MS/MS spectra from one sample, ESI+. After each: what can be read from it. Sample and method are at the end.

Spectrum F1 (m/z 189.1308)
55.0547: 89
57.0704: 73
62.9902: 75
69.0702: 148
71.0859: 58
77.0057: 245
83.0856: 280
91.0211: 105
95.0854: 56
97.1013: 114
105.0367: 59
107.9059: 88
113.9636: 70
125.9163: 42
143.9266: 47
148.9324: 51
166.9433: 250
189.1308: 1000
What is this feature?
Likely formula C10H20OS ([M+H]+, ion C10H21OS+). Estimated probability 0.73. Elutes at 9.0 min.
Assigned peaks: m/z 55.0547 C4H7+; m/z 57.0704 C4H9+; m/z 62.9902 CH3OS+; m/z 69.0702 C5H9+; m/z 71.0859 C5H11+; m/z 77.0057 C2H5OS+; m/z 83.0856 C6H11+; m/z 91.0211 C3H7OS+ (loss of C7H14); m/z 95.0854 C7H11+ (loss of C3H10OS); m/z 97.1013 C7H13+ (loss of C3H8OS); m/z 105.0367 C4H9OS+ (loss of C6H12); m/z 189.1308 C10H21OS+ precursor

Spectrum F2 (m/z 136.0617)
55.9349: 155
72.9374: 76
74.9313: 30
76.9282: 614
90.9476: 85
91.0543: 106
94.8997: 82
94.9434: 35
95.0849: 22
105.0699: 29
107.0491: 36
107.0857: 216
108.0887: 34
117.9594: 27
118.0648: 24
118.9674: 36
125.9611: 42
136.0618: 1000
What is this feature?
Reads as inorganic or metal-containing ion. A better scan would help confirm this. Estimated probability 0.78. Elutes at 9.1 min.

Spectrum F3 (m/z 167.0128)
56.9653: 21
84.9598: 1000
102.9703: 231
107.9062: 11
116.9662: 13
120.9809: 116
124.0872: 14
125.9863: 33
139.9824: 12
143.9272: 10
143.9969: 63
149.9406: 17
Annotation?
Reads as inorganic or metal-containing ion. Estimated probability 0.80. Elutes at 9.0 min.

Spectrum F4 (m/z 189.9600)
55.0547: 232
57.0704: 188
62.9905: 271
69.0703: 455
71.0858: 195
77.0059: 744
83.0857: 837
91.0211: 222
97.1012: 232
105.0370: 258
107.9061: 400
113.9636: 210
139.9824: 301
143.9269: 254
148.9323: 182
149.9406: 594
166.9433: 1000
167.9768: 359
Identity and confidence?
Reads as inorganic or metal-containing ion. A better scan would help confirm this. Estimated probability 0.78. Elutes at 9.2 min.

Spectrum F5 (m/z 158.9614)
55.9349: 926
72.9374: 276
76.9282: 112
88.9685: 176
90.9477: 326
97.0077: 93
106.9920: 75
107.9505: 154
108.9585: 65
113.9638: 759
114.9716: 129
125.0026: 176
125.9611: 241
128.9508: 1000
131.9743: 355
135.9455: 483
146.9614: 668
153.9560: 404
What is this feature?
Reads as inorganic or metal-containing ion. Estimated probability 0.80. Elutes at 9.4 min.

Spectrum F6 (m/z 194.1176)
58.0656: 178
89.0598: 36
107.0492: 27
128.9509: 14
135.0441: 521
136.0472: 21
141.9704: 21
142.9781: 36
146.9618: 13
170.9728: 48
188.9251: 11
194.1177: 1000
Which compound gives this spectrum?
Tentatively (4-carboxyphenyl)methyl-trimethylazanium, C[N+](C)(C)Cc1ccc(C(=O)O)cc1 or a related isomer (C11H16NO2, [M]+). Estimated probability 0.52. Elutes at 8.9 min.
Assigned peaks: m/z 58.0656 C3H8N+; m/z 107.0492 C7H7O+ (loss of C4H9NO); m/z 135.0441 C8H7O2+ (loss of C3H9N); m/z 194.1177 C11H16NO2+ precursor
Chance of each structure for C11H16NO2 [M]+: (4-carboxyphenyl)methyl-trimethylazanium, C[N+](C)(C)Cc1ccc(C(=O)O)cc1 (0.34); (3-carboxyphenyl)methyl-trimethylazanium, C[N+](C)(C)Cc1cccc(C(=O)O)c1 (0.06); not listed (0.60)

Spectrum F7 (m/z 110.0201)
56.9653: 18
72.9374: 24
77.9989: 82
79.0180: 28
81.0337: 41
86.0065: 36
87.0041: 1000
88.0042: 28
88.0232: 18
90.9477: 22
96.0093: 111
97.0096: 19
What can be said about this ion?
Probably not a sample metabolite as such: magnesium adduct ion, MgC2H4N3O+. A better scan would help confirm this. Estimated probability 0.90. Elutes at 9.0 min.

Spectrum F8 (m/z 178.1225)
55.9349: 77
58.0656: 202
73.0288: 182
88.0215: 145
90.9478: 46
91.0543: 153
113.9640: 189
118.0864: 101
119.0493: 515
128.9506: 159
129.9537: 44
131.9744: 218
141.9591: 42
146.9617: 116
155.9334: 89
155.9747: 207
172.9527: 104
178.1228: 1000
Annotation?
Composition C11H16NO+; not identified further. Elutes at 9.1 min.

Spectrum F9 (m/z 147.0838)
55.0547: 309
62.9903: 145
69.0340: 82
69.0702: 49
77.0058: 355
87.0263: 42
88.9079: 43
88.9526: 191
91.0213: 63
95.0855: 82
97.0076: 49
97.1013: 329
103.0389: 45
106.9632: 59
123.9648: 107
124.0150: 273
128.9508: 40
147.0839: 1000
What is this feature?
Likely formula C7H14OS ([M+H]+, ion C7H15OS+). Estimated probability 0.82. Elutes at 9.2 min.
Assigned peaks: m/z 55.0547 C4H7+ (loss of C3H8OS); m/z 62.9903 CH3OS+ (loss of C6H12); m/z 69.0340 C4H5O+ (loss of C3H10S); m/z 69.0702 C5H9+ (loss of C2H6OS); m/z 77.0058 C2H5OS+ (loss of C5H10); m/z 87.0263 C4H7S+ (loss of C3H8O); m/z 91.0213 C3H7OS+ (loss of C4H8); m/z 95.0855 C7H11+ (loss of H4OS); m/z 97.1013 C7H13+ (loss of H2OS); m/z 147.0839 C7H15OS+ precursor

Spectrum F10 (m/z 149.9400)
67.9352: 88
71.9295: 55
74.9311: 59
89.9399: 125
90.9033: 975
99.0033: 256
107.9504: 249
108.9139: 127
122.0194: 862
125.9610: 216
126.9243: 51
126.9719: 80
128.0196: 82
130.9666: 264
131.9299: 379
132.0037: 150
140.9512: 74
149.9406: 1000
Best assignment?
Reads as inorganic or metal-containing ion. Estimated probability 0.80. Elutes at 9.3 min.

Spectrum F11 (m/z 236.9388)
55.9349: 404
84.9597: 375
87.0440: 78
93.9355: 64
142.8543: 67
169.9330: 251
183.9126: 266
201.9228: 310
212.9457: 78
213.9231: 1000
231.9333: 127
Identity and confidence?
Reads as inorganic or metal-containing ion. Estimated probability 0.80. Elutes at 9.0 min.

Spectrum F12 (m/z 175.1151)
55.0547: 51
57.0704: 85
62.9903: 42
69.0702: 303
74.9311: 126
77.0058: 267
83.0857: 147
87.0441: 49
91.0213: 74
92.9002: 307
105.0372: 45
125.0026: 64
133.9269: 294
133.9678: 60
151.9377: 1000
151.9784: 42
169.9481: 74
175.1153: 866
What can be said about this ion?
Best ion formula, uncertain: C9H19OS+. Some main peaks are unassigned, so the spectrum may be mixed. Elutes at 9.3 min.

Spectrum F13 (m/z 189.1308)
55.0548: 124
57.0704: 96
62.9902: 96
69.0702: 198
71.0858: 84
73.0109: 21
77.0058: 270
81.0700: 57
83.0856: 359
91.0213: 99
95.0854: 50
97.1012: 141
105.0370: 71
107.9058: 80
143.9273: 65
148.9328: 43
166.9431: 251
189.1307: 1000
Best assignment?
Likely formula C10H20OS ([M+H]+, ion C10H21OS+). Estimated probability 0.73. Elutes at 9.4 min.
Assigned peaks: m/z 55.0548 C4H7+; m/z 57.0704 C4H9+; m/z 62.9902 CH3OS+; m/z 69.0702 C5H9+; m/z 71.0858 C5H11+; m/z 73.0109 C3H5S+; m/z 77.0058 C2H5OS+; m/z 81.0700 C6H9+; m/z 83.0856 C6H11+; m/z 91.0213 C3H7OS+ (loss of C7H14); m/z 95.0854 C7H11+ (loss of C3H10OS); m/z 97.1012 C7H13+ (loss of C3H8OS); m/z 105.0370 C4H9OS+ (loss of C6H12); m/z 189.1307 C10H21OS+ precursor

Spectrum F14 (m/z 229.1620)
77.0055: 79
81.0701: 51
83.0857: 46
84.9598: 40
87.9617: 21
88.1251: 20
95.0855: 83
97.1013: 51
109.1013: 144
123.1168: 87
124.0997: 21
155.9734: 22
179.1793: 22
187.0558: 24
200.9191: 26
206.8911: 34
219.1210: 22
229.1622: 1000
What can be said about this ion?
Likely formula C13H24OS ([M+H]+, ion C13H25OS+). Estimated probability 0.81. Elutes at 9.0 min.
Assigned peaks: m/z 77.0055 C2H5OS+; m/z 81.0701 C6H9+; m/z 83.0857 C6H11+; m/z 95.0855 C7H11+; m/z 97.1013 C7H13+; m/z 109.1013 C8H13+; m/z 123.1168 C9H15+; m/z 179.1793 C13H23+ (loss of H2OS); m/z 229.1622 C13H25OS+ precursor

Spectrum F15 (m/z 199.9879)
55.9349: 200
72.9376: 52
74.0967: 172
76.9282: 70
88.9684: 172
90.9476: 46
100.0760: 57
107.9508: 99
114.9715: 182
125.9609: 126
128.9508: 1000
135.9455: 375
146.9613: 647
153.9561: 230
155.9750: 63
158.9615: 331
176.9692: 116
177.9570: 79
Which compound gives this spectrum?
Reads as inorganic or metal-containing ion. Estimated probability 0.80. Elutes at 9.2 min.

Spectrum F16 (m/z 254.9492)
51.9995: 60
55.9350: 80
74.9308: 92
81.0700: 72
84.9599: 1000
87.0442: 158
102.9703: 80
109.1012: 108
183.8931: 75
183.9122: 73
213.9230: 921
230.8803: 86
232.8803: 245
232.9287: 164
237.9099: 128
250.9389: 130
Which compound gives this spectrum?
Reads as inorganic or metal-containing ion. A better scan would help confirm this. Estimated probability 0.78. Elutes at 8.9 min.

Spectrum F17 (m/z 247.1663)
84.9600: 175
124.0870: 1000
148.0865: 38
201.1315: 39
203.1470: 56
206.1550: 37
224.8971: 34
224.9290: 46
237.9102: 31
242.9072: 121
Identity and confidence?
Best ion formula, uncertain: C12H19N6+. Estimated probability 0.68. Elutes at 9.1 min.
Assigned peaks: m/z 124.0870 C6H10N3+

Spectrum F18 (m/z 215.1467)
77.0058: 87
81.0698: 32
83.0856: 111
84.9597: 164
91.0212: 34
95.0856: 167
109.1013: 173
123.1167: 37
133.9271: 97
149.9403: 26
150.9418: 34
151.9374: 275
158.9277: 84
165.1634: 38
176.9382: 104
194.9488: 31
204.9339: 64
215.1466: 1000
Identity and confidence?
Best ion formula, uncertain: C12H23OS+. The call may need more than this one scan. Elutes at 9.1 min.

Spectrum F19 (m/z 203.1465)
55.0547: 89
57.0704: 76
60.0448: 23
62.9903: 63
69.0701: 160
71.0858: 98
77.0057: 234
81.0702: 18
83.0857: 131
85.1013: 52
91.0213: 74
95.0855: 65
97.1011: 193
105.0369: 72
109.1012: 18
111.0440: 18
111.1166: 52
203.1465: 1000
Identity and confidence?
Likely formula C11H22OS ([M+H]+, ion C11H23OS+). Estimated probability 0.75. Elutes at 9.1 min.
Assigned peaks: m/z 55.0547 C4H7+; m/z 57.0704 C4H9+; m/z 62.9903 CH3OS+; m/z 69.0701 C5H9+; m/z 71.0858 C5H11+; m/z 77.0057 C2H5OS+; m/z 81.0702 C6H9+; m/z 83.0857 C6H11+; m/z 85.1013 C6H13+; m/z 91.0213 C3H7OS+; m/z 95.0855 C7H11+; m/z 97.1011 C7H13+; m/z 105.0369 C4H9OS+ (loss of C7H14); m/z 109.1012 C8H13+ (loss of C3H10OS); m/z 111.1166 C8H15+ (loss of C3H8OS); m/z 203.1465 C11H23OS+ precursor

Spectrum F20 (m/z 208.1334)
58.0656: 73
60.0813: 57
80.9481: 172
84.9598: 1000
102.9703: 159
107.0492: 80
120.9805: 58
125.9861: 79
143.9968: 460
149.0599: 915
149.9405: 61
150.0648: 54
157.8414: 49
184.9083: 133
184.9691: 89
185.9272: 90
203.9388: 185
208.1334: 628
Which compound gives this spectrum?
Best ion formula, uncertain: C12H18NO2+. Some main peaks are unassigned, so the spectrum may be mixed. Elutes at 9.1 min.

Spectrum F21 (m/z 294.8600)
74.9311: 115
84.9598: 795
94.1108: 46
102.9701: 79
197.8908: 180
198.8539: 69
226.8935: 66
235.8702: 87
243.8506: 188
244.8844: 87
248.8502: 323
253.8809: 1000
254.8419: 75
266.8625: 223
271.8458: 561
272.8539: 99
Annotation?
Reads as inorganic or metal-containing ion. Estimated probability 0.80. Elutes at 8.9 min.

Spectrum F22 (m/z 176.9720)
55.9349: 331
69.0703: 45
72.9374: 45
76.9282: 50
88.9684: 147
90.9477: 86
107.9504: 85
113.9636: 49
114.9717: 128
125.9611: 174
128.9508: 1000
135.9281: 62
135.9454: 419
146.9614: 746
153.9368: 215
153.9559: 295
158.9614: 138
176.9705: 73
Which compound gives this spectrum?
Reads as inorganic or metal-containing ion. Estimated probability 0.80. Elutes at 9.1 min.

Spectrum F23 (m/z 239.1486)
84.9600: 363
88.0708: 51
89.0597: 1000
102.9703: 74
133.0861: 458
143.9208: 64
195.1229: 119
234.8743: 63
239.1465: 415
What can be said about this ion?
[M+H]+ of C10H22O6; probably pentaethylene glycol, OCCOCCOCCOCCOCCO or a near isomer. Class: Organooxygen compounds. Estimated probability 0.81. Elutes at 9.4 min.
Assigned peaks: m/z 89.0597 C4H9O2+; m/z 133.0861 C6H13O3+; m/z 195.1229 C8H19O5+ (loss of C2H4O); m/z 239.1465 C10H23O6+ precursor
Chance of each structure for C10H22O6 [M+H]+: pentaethylene glycol, OCCOCCOCCOCCOCCO (0.42); not listed (0.58)

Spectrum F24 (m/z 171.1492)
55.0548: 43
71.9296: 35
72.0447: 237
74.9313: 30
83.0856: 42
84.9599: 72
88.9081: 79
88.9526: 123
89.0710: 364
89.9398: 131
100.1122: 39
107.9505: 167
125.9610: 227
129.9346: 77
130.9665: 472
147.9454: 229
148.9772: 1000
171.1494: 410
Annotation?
Best ion formula, uncertain: C9H19N2O+. Some main peaks are unassigned, so the spectrum may be mixed. Elutes at 9.2 min.

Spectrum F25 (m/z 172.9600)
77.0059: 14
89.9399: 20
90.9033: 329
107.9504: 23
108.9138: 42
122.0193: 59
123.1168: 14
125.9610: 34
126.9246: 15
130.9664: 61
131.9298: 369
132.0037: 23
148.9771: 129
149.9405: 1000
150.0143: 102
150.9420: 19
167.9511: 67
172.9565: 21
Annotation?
Reads as inorganic or metal-containing ion. Estimated probability 0.80. Elutes at 9.3 min.

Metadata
Source given for the study: environmental samples
Instrument: Q Exactive
Preparation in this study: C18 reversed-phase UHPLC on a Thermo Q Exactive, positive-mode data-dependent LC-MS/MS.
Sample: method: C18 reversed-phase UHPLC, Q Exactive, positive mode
Data set: EMP 500 Metabolomics
